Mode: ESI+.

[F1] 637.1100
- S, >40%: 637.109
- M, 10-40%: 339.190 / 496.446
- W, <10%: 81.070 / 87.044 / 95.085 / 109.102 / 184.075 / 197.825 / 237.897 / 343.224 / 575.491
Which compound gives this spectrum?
Fragments with one fitting formula: 109.102 C8H13+, 95.085 C7H11+, 87.044 C4H7O2+, 81.070 C6H9+. Retention time: 12.0 min.
